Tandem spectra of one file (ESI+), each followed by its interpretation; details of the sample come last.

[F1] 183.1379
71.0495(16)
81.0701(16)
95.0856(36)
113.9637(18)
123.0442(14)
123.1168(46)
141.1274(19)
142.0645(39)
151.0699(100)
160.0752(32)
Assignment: C11H19O2+; most likely C11H18O2 as [M+H]+. No structure assigned. Some main peaks are unassigned, so the spectrum may be mixed. It comes off at 2.5 min.

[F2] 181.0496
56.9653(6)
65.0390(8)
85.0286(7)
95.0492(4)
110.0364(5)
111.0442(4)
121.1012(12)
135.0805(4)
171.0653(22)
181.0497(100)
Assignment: [M+H-H2O]+ of C9H10O5; best candidate, uncertain: Syringic acid, COc1cc(C(=O)O)cc(OC)c1O. It comes off at 2.5 min.

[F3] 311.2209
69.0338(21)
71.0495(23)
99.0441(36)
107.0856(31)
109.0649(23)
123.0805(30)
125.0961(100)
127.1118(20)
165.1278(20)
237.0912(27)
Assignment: Tentatively the lipid FA 18:3;O2 (C18H30O4, [M+H]+). It comes off at 2.5 min.
Peaks:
  69.0338 C4H5O+
  71.0495 C4H7O+
  99.0441 C5H7O2+
  107.0856 C8H11+
  109.0649 C7H9O+
  127.1118 C8H15O+
  165.1278 C11H17O+

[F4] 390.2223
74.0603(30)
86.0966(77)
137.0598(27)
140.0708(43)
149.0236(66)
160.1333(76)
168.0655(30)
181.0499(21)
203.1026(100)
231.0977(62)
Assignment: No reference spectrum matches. Candidate ion formulas, none certain: C17H32N3O7+, score 0.11. Low-mass fragments fit 86.0966 C5H12N+, 74.0603 C3H8NO+. It comes off at 2.5 min.

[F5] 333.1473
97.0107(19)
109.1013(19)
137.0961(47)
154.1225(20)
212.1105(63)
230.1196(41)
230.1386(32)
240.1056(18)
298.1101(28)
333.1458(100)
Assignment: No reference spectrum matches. Formula: undetermined. Neutral losses: H2O + NH3 to 298.1101. Low-mass fragments fit 109.1013 C8H13+. It comes off at 2.6 min.

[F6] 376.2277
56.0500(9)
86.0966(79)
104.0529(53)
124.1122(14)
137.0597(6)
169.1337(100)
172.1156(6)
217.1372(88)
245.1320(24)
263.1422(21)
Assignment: Tentatively Met-Leu-Leu, CSCCC(N)C(=O)NC(CC(C)C)C(=O)NC(CC(C)C)C(=O)O or a related isomer (C17H33N3O4S, [M+H]+). It comes off at 2.5 min.
Peaks:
  56.0500 C3H6N+
  86.0966 C5H12N+
  104.0529 C4H10NS+
  124.1122 C8H14N+
  137.0597 C8H9O2+
  169.1337 C9H17N2O+
  172.1156 C9H18NS+
  217.1372 C10H21N2OS+
  245.1320 C11H21N2O2S+
  263.1422 C11H23N2O3S+

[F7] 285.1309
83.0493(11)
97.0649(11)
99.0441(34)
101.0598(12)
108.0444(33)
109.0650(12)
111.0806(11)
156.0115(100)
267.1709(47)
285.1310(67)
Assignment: Best ion formula, uncertain: C12H22NaO6+. Another ion of the same compound would help confirm this. It comes off at 2.6 min.

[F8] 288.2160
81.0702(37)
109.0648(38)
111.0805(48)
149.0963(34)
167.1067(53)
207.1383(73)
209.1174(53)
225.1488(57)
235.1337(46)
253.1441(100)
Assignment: Best ion formula, uncertain: C15H30NO4+. A better scan would help confirm this. It comes off at 2.7 min.
Peaks:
  81.0702 C6H9+
  109.0648 C7H9O+
  111.0805 C7H11O+
  149.0963 C10H13O+
  207.1383 C13H19O2+ loss of C2H11NO2
  225.1488 C13H21O3+ loss of C2H9NO

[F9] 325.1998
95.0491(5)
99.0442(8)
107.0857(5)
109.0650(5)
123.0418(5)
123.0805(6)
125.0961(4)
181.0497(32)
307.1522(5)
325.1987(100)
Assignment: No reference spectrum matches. Candidate ion formulas, none certain: C18H29O5+, score 0.84. Under C18H29O5+: main product ions: 181.0497 C9H9O4+, 109.0650 C7H9O+, 107.0857 C8H11+, 99.0442 C5H7O2+, 95.0491 C6H7O+. It comes off at 2.5 min.

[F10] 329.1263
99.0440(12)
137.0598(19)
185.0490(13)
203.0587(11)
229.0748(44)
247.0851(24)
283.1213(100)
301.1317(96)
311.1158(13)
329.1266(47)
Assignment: Reads as metal adduct ion. A better scan would help confirm this. It comes off at 2.5 min.

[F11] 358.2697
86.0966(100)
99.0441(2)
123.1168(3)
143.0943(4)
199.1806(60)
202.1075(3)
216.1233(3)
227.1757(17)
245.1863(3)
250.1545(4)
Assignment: C18H36N3O4+; most likely C18H35N3O4 as [M+H]+. No structure assigned. It comes off at 2.7 min.
Peaks:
  86.0966 C5H12N+
  199.1806 C11H23N2O+
  227.1757 C12H23N2O2+
Candidates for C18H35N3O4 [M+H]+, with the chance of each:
  15% Leu-leu-leu, CC(C)CC(N)C(=O)NC(CC(C)C)C(=O)NC(CC(C)C)C(=O)O
  4% Ile-Ile-Ile, CCC(C)C(N)C(=O)NC(C(=O)NC(C(=O)O)C(C)CC)C(C)CC
  81% not listed

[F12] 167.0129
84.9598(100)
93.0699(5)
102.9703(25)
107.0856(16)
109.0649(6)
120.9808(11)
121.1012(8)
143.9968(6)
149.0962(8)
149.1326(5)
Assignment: Reads as calcium adduct ion (CaC5H7N2O2+). It comes off at 2.5 min.

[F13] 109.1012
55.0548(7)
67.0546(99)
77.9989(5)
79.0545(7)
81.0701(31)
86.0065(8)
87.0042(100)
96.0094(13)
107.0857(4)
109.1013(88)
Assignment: Ion formula C8H13+; adduct and structure open. It comes off at 2.5 min.
Peaks:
  55.0548 C4H7+ loss of C4H6
  67.0546 C5H7+ loss of C3H6
  79.0545 C6H7+ loss of C2H6
  81.0701 C6H9+ loss of C2H4
  109.1013 precursor

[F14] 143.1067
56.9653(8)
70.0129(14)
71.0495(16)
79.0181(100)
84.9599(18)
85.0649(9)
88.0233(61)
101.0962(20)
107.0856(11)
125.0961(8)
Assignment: C8H15O2+; most likely C8H14O2 as [M+H]+. No structure assigned. Some main peaks are unassigned, so the spectrum may be mixed. It comes off at 2.5 min.

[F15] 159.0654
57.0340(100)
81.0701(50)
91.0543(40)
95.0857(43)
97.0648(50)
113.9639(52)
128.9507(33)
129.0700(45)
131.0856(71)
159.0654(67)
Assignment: C7H11O4+; most likely C7H10O4 as [M+H]+. No structure assigned. Some main peaks are unassigned, so the spectrum may be mixed. It comes off at 2.6 min.

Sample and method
Source: Homo sapiens
Instrument: Q Exactive
Preparation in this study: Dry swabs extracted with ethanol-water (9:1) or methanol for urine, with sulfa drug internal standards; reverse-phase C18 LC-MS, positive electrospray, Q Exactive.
Clinical group: healthy
Extract: ethanol-water (9:1)
Material: vagina
Method: C18 positive ESI, Q Exactive
Project: Amerindians UrbanizationGradient
MassIVE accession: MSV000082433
